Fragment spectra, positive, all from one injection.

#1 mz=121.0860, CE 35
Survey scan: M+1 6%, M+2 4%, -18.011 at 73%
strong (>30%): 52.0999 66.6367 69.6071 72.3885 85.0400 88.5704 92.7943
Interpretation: Ion formula probably C5H13O3+. A better scan would help confirm this. Much of the strong signal is not assigned to this ion. RT = 995 s

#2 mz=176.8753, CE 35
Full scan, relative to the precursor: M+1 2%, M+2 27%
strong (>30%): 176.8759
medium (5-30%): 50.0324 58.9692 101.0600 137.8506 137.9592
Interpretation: Reads as inorganic or metal-containing ion. RT = 989 s

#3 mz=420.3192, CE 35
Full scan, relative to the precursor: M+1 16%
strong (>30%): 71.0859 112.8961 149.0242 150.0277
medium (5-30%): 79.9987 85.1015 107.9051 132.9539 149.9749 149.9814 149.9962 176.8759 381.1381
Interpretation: Ion formula C26H43O4+; adduct and structure open. What was isolated is the M+1 isotope of that ion. RT = 995 s

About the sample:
Source: Vibrio cholerae
Acquired on: Thermo Fusion Orbitrap
Strain: N16961 background
Material: bacterial cells
Method: hilic pos
Sample: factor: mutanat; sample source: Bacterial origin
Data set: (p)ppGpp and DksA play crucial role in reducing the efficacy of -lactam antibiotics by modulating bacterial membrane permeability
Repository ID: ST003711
